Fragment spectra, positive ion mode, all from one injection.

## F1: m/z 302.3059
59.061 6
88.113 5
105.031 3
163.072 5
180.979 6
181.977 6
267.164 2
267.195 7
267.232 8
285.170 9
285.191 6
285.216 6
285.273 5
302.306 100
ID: Ion formula probably C18H40NO2+. This scan alone may not settle the call. Observed at 186 s.

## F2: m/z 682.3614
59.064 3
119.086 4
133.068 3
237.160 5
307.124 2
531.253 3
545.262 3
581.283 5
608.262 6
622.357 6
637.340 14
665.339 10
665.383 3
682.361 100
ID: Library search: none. No confident formula. Precursor loses NH3 to 665.339, CH3NO to 637.340. Low-mass fragments fit 119.086 C9H11+. Observed at 206 s.

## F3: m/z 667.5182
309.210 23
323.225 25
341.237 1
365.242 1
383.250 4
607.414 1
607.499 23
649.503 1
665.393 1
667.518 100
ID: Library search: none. Candidate ion formulas, none certain: C45H67N2O2+ (score 0.11, explains 85%). Precursor loses C2H4O2 to 607.499. Observed at 188 s.

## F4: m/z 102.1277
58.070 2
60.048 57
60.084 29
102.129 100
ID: Ion formula probably C6H16N+. Observed at 204 s.

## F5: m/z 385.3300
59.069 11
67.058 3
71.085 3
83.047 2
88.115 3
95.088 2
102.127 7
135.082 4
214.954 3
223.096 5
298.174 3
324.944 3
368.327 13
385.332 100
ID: The ion is C23H45O4+. Another ion of the same compound would help confirm this. Observed at 207 s.

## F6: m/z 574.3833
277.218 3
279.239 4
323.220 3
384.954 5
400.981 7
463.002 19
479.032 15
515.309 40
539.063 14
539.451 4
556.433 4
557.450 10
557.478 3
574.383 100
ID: C28H58NNaO7P+; most likely C28H58NO7P as [M+Na]+. No structure assigned. Observed at 192 s.

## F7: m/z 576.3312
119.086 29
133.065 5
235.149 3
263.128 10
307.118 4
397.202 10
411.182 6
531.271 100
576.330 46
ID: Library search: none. Candidate ion formulas, none certain: C35H46NO6+ (score 0.20, explains 86%). Low-mass fragments fit 119.086 C9H11+. Observed at 183 s.

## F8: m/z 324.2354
69.071 4 C5H9+
81.070 1
83.086 1 C6H11+
109.100 2 C8H13+
112.077 22 C6H10NO+
123.118 4
146.063 17 C6H12NOS+
179.178 2
181.067 1
186.096 1 C9H16NOS+
223.105 2
279.099 1
282.160 2
324.234 100 C19H34NOS+ precursor
ID: Ion formula probably C19H34NOS+. Observed at 210 s.

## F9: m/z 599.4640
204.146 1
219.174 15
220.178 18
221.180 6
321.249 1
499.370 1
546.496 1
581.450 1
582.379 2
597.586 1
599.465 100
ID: Ion formula probably C36H64NaO5+. Another ion of the same compound would help confirm this. Observed at 190 s.

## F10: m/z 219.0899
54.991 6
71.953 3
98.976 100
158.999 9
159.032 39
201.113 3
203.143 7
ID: Likely metal adduct ion. Observed at 186 s.

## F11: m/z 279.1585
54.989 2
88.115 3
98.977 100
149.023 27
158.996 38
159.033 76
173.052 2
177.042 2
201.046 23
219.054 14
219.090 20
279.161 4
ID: Reads as calcium adduct ion (CaC10H27N2O4+). Observed at 209 s.

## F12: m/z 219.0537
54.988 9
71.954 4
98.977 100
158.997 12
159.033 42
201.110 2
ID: Likely metal adduct ion. Observed at 204 s.

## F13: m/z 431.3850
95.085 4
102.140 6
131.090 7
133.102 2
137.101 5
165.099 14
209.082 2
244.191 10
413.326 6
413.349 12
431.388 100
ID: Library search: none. Candidate ion formulas, none certain: C24H51N2O4+ (score 0.10, explains 61%). Low-mass fragments fit 133.102 C10H13+. Observed at 184 s.

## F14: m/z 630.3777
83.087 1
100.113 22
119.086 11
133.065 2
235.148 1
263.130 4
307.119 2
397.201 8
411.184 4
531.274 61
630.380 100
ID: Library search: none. Candidate ion formulas, none certain: C39H52NO6+ (score 0.14, explains 94%). Low-mass fragments fit 119.086 C9H11+, 100.113 C6H14N+. Observed at 183 s.

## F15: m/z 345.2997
57.074 9
71.087 7 C5H11+
83.088 4
95.085 6 C7H11+
109.104 8
181.015 7
252.001 6
253.255 39 C17H33O+ (loss of C3H8O3)
262.979 7
271.264 7 C17H35O2+ (loss of C3H6O2)
327.290 100 C20H39O3+ (loss of H2O)
328.008 6
328.080 47
345.299 41 C20H41O4+ precursor
ID: C20H41O4+; most likely C20H40O4 as [M+H]+. No structure assigned. This scan alone may not settle the call. Observed at 184 s.

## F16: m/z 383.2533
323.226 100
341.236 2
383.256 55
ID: Ion formula probably C20H40KO4+. Another ion of the same compound would help confirm this. Much of the strong signal is not assigned to this ion. Observed at 187 s.

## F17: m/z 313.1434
65.041 3
91.056 75
149.023 100 C8H5O3+
205.086 37 C12H13O3+
227.145 2
259.935 5
295.133 5 C19H19O3+ (loss of H2O)
296.142 3
296.202 4
313.144 66 C19H21O4+ precursor
ID: Likely Benzyl butyl phthalate, CCCCOC(=O)c1ccccc1C(=O)OCc1ccccc1 or a close isomer (C19H20O4, [M+H]+). Observed at 189 s.
Chance of each structure for C19H20O4 [M+H]+: Benzyl butyl phthalate, CCCCOC(=O)c1ccccc1C(=O)OCc1ccccc1, p=0.45 | not listed, p=0.55

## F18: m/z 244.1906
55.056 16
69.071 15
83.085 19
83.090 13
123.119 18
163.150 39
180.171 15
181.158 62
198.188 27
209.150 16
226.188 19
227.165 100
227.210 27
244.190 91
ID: The ion is C13H26NO3+. Observed at 199 s.

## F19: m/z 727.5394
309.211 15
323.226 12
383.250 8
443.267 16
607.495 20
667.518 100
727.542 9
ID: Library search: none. Candidate ion formulas, none certain: C38H81O8P2+ (score 0.17, explains 100%); C40H76N2O7P+ (score 0.11, explains 100%). Precursor loses C2H4O2 to 667.518. Observed at 191 s.

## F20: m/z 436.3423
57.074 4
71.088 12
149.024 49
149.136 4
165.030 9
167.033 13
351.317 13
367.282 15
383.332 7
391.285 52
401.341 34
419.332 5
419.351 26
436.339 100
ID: Ion formula probably C26H46NO4+. This scan alone may not settle the call. Observed at 185 s.

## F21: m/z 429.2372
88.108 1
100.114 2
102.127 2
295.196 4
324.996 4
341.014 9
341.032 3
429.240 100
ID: Ion formula probably C24H38KO4+. Another ion of the same compound would help confirm this. Observed at 199 s.

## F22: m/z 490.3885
55.055 3 C4H7+
83.086 5 C6H11+
100.113 56 C6H14N+
310.245 10
314.276 3
370.267 2
370.288 5
370.318 6
391.284 2
414.353 6 C28H46O2+•
430.247 3
430.293 2
455.332 4
490.390 100 C30H52NO4+ precursor
ID: C30H52NO4+; most likely C30H51NO4 as [M+H]+. No structure assigned. Likely class: Steroids and steroid derivatives. Observed at 187 s.

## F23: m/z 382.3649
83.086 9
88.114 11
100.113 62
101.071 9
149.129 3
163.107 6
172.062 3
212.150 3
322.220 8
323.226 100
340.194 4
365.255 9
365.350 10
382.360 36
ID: Ion formula probably C24H48NO2+. Observed at 184 s.

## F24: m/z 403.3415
71.052 5
100.114 2
119.068 3
255.110 2
267.270 5 C18H35O+
343.008 2
385.330 100 C23H45O4+ (loss of H2O)
403.342 32 C23H47O5+ precursor
ID: Tentatively [3-hydroxy-2,2-bis(hydroxymethyl)propyl] octadecanoate, CCCCCCCCCCCCCCCCCC(=O)OCC(CO)(CO)CO or a related isomer (C23H46O5, [M+H]+). Observed at 207 s.
Chance of each structure for C23H46O5 [M+H]+: [3-hydroxy-2,2-bis(hydroxymethyl)propyl] octadecanoate, CCCCCCCCCCCCCCCCCC(=O)OCC(CO)(CO)CO, p=0.22 | CC(CCC(C(=O)OCC(CO)(CO)CO)C(C)CC(C)(C)C)CC(C)(C)C, p=0.06 | not listed, p=0.72

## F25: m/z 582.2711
177.130 2
205.041 2
215.143 4 C15H19O+
223.052 9 C11H12O3P+
271.201 2
279.115 9 C15H20O3P+
335.176 2
397.069 4
453.122 14 C21H27O7P2+
509.184 31 C25H35O7P2+ (loss of C4H11N)
565.247 100 C29H43O7P2+ (loss of NH3)
582.271 22 C29H46NO7P2+ precursor
ID: Ion formula probably C29H46NO7P2+. Observed at 208 s.

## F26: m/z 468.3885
87.046 2
88.115 2
89.060 7
133.085 10
133.095 3
177.111 9
283.174 51 C12H27O7+
345.072 3
415.351 5
433.090 15
433.378 7
451.361 19 C24H51O7+ (loss of NH3)
468.387 100 C24H54NO7+ precursor
ID: Ion formula probably C24H54NO7+. The call may need more than this one scan. Observed at 208 s.
Chance of each structure for C24H50O7 [M+NH4]+: CCCCCCCCCCOCC(C)OCC(C)OCCOCCOCCOCCO (in silico), p=0.11 | not listed, p=0.89

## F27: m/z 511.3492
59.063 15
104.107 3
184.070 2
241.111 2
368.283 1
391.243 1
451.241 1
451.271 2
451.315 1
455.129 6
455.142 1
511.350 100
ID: Ion formula probably C24H52N2O7P+. Another ion of the same compound would help confirm this. Observed at 192 s.

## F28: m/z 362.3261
57.073 4
71.088 4
81.071 2
95.086 4
109.102 2
123.116 2
253.253 21 C17H33O+
271.268 5
327.291 100 C20H39O3+ (loss of H2O + NH3)
345.301 57 C20H41O4+ (loss of NH3)
362.327 17 C20H44NO4+ precursor
ID: Probably MG 17:0, C20H40O4, as [M+NH4]+. Observed at 184 s.

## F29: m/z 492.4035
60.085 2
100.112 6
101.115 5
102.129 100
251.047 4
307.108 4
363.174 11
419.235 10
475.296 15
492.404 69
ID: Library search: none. Candidate ion formulas, none certain: C30H54NO4+ (score 0.28, explains 36%). Low-mass fragments fit 102.129 C6H16N+, 100.112 C6H14N+. Observed at 200 s.

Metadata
Species: Rattus norvegicus
Study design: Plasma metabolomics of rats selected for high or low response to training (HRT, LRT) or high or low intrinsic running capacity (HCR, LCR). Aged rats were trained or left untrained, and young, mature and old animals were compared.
Material: plasma
Method: RP LC-QTOF
Data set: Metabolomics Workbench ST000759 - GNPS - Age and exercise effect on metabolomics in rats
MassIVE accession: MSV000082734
